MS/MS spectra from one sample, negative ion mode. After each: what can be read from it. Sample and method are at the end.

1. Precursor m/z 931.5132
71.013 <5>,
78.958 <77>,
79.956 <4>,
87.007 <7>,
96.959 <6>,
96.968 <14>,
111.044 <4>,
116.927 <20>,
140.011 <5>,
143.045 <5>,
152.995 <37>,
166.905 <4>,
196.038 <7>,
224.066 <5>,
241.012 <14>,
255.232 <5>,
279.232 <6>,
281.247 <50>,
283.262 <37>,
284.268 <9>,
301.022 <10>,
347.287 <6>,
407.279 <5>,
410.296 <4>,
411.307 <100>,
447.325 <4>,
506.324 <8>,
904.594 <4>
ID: Unknown.

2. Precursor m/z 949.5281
78.958 <100> O3P-,
96.959 <4>,
96.968 <15> H2O4P-,
109.065 <4> C7H9O-,
116.927 <8>,
134.046 <5>,
152.994 <15>,
158.925 <8>,
170.093 <3>,
241.012 <14>,
255.232 <4>,
272.958 <5>,
281.246 <4>,
283.261 <13> C18H35O2-,
301.022 <7>,
339.076 <9>,
346.054 <6>,
408.013 <7>,
411.306 <4>,
412.311 <3>,
683.281 <3>
ID: Ion formula probably C47H82O17P-. This spectrum alone may not be enough to confirm it. Estimated probability 0.62.

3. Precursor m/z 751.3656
59.013 <16> C2H3O2-,
69.033 <5> C4H5O-,
78.958 <100> O3P-,
87.044 <4> C4H7O2-,
96.969 <15> H2O4P-,
97.029 <8> C5H5O2-,
107.050 <8> C7H7O-,
109.065 <68> C7H9O-,
116.927 <8>,
125.059 <10> C7H9O2-,
128.035 <7>,
144.111 <13>,
152.994 <42>,
153.053 <13>,
168.043 <13>,
169.048 <9>,
171.100 <6>,
196.133 <17>,
223.001 <6>,
227.166 <9>,
241.011 <32> C6H10O8P-,
255.231 <32> C16H31O2-,
281.246 <22> C18H33O2-,
283.262 <40> C18H35O2-,
284.268 <7>,
301.033 <7> C15H9O7-,
411.306 <5>,
751.371 <5> C35H60O15P- (precursor)
ID: Ion formula probably C35H60O15P-. Likely class: Glycerophospholipids. Estimated probability 0.87.

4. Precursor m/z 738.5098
59.013 <17> C2H3O2-,
78.958 <100> O3P-,
95.049 <5> C6H7O-,
96.968 <17> H2O4P-,
113.060 <6> C6H9O2-,
115.039 <12> C5H7O3-,
116.927 <32>,
128.035 <9> C5H6NO3-,
140.011 <15> C2H7NO4P-,
143.045 <10>,
152.995 <37>,
157.049 <7> C7H9O4-,
167.106 <5> C10H15O2-,
239.238 <5>,
241.012 <17>,
255.232 <14> C16H31O2-,
257.227 <7> C19H29-,
281.246 <5> C18H33O2-,
283.263 <35> C18H35O2-,
284.268 <7>,
300.999 <9>,
301.039 <8>,
301.213 <6>,
303.232 <12> C20H31O2-,
319.228 <10>,
416.194 <5>,
418.271 <5> C21H41NO5P-,
436.280 <7> C21H43NO6P-
ID: Likely the lipid PE 36:4 (C41H74NO8P, [M-H]-). Estimated probability 0.76.

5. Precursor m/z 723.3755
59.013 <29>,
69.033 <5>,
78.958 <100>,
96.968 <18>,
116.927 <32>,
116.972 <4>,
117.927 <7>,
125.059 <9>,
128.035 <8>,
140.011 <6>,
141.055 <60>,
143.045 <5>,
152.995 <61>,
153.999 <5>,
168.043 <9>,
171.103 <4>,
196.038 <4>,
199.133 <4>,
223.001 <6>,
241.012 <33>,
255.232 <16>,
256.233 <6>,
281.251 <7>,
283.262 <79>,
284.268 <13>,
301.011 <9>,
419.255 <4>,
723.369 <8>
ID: No annotation.

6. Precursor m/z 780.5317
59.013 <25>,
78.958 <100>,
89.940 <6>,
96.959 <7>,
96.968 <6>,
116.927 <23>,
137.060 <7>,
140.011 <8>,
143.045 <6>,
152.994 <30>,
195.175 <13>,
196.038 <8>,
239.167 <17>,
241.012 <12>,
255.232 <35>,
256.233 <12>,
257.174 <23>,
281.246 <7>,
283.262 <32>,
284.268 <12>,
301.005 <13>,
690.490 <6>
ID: No annotation.

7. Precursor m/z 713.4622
59.013 <3>,
78.958 <41>,
87.044 <14> C4H7O2-,
96.968 <6>,
116.927 <4>,
128.035 <5>,
131.033 <31> C5H7O4-,
143.045 <4>,
149.060 <12> C9H9O2-,
152.995 <21>,
168.040 <4>,
241.012 <14>,
255.232 <4> C16H31O2-,
279.232 <3>,
281.246 <3>,
283.262 <100> C18H35O2-,
284.269 <13>,
301.016 <8>
ID: Ion formula probably C42H65O9-. Estimated probability 0.51.

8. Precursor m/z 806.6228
59.013 <6> C2H3O2-,
78.958 <47> O3P-,
96.968 <6> H2O4P-,
152.995 <44>,
224.066 <5>,
253.217 <4>,
255.233 <70>,
256.232 <6>,
269.211 <5> C16H29O3-,
281.246 <5> C18H33O2-,
283.263 <100> C18H35O2-,
284.268 <11>,
508.336 <4>
ID: Likely the lipid PC O-35:0 (C43H88NO7P, [M+HCOO]-). Estimated probability 0.84.

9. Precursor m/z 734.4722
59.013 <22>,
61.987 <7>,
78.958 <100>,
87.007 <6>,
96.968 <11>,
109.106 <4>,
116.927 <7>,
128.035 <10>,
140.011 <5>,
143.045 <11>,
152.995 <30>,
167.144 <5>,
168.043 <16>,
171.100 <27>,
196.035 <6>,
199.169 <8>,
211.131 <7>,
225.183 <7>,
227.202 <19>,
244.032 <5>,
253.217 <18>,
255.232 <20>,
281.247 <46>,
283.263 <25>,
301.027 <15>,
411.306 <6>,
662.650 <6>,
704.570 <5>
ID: Unassigned.

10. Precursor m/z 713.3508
59.013 <3>,
78.958 <43> O3P-,
87.044 <14> C4H7O2-,
96.968 <9> H2O4P-,
101.023 <3>,
115.039 <5> C5H7O3-,
116.927 <4>,
128.035 <6>,
131.033 <30> C5H7O4-,
140.011 <4>,
149.060 <16> C9H9O2-,
152.995 <21>,
241.012 <15>,
255.232 <6> C16H31O2-,
279.232 <4> C18H31O2-,
281.246 <3>,
283.226 <4> C17H31O3-,
283.262 <100> C18H35O2-,
284.268 <6>,
301.011 <8>,
599.317 <3>
ID: A weak lead: PI 23:1;O2, C32H59O15P, [M-H]-. Estimated probability 0.76.

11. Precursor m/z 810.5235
59.013 <11> C2H3O2-,
61.987 <5>,
78.958 <100> O3P-,
82.041 <5>,
83.049 <7> C5H7O-,
87.877 <5>,
96.968 <15> H2O4P-,
99.098 <5>,
116.927 <11>,
140.011 <7> C2H7NO4P-,
152.994 <71>,
168.043 <6> C4H11NO4P-,
241.012 <13>,
255.231 <30> C16H31O2-,
281.245 <25>,
282.252 <13>,
283.262 <76> C18H35O2-,
284.268 <14>,
286.213 <6>,
295.225 <6> C18H31O3-,
301.033 <16> C15H9O7-,
303.232 <11> C20H31O2-,
411.315 <6>,
533.166 <6>
ID: A weak lead: PE 38:5, C43H76NO8P, [M+HCOO]-. Another ion of the same compound would help confirm this. Estimated probability 0.58.

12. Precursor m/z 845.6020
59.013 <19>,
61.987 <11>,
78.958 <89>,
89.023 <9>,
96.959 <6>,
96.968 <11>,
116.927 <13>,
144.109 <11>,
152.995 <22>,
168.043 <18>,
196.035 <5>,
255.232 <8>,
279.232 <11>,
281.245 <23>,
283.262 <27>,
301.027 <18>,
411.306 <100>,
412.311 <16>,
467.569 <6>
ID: No annotation.

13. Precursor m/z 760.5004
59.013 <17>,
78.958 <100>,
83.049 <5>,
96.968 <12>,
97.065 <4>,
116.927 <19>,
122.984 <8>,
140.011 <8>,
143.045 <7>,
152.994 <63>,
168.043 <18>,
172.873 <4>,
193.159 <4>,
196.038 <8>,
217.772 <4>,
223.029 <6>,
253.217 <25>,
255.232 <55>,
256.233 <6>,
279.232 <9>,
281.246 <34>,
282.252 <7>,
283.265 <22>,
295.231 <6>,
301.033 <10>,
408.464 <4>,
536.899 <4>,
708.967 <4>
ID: Unknown.

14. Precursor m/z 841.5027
59.013 <38> C2H3O2-,
78.958 <35> O3P-,
96.968 <3>,
152.994 <9>,
168.042 <9>,
224.070 <5>,
241.012 <4>,
255.231 <50> C16H31O2-,
256.237 <13>,
259.240 <3>,
279.231 <29> C18H31O2-,
280.236 <6>,
281.247 <11> C18H33O2-,
283.262 <6> C18H35O2-,
301.016 <7>,
303.231 <49> C20H31O2-,
304.238 <11> C20H32O2-•,
305.249 <4>,
411.305 <100> C22H44NaO5-,
412.310 <15>
ID: Ion formula probably C46H75NaO10P-.

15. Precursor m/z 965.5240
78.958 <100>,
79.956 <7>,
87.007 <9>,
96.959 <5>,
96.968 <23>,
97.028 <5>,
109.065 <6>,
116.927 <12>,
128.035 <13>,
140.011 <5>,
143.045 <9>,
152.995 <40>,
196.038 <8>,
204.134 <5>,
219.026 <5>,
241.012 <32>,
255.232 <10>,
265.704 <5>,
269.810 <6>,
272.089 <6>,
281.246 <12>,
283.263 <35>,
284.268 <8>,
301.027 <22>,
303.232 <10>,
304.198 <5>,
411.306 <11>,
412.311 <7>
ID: Unknown.

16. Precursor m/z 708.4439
59.013 <35> C2H3O2-,
78.958 <83> O3P-,
80.964 <6>,
83.049 <9> C5H7O-,
96.968 <5> H2O4P-,
116.927 <9>,
128.033 <5>,
143.045 <7>,
152.995 <39>,
168.043 <12> C4H11NO4P-,
171.101 <100> C9H15O3-,
172.104 <7>,
173.819 <4>,
185.116 <10> C10H17O3-,
199.169 <5> C12H23O2-,
224.070 <4> C14H10NO2-,
227.203 <8>,
241.012 <6>,
255.233 <72>,
256.238 <7>,
281.246 <5> C18H33O2-,
283.262 <15> C18H35O2-,
284.268 <4>,
301.005 <11>
ID: A weak lead: PC 27:1;O3, C35H68NO11P, [M-H]-. Estimated probability 0.61.

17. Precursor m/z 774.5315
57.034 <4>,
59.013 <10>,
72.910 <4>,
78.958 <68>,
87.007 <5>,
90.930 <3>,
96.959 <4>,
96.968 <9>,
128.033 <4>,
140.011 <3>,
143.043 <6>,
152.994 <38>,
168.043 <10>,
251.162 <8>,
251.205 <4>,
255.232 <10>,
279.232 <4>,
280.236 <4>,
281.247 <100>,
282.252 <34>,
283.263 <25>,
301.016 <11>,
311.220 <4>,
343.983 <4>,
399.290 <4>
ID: Not annotated.

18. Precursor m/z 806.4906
59.013 <5> C2H3O2-,
78.958 <54> O3P-,
96.968 <7> H2O4P-,
116.927 <4>,
152.995 <46>,
224.071 <6> C14H10NO2-,
253.217 <3>,
255.232 <76>,
256.233 <5>,
269.211 <4>,
279.232 <3>,
281.248 <7>,
282.252 <4>,
283.109 <3>,
283.263 <100> C18H35O2-,
284.271 <7>,
327.232 <3>,
391.226 <4> C26H31O3-,
508.336 <4>
ID: Ion formula probably C42H74NNaO10P-. Another ion of the same compound would help confirm this. Estimated probability 0.53.

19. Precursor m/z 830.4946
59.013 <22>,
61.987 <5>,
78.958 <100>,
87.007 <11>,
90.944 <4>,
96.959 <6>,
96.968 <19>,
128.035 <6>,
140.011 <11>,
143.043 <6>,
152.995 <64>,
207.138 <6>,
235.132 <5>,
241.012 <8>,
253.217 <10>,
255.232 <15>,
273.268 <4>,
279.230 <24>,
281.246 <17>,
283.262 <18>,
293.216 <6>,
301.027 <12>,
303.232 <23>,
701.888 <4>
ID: Not annotated.

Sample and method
Source given for the study: Rattus norvegicus
Mass spectrometer: Thermo Q Exactive HF-X Orbitrap
Method: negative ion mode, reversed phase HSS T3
Run details: material: Rat H9C2 cell line; chromatography: Reversed phase; ACQUITY UPLC HSS T3 (100 x 2.1mm,1.8um)
Title: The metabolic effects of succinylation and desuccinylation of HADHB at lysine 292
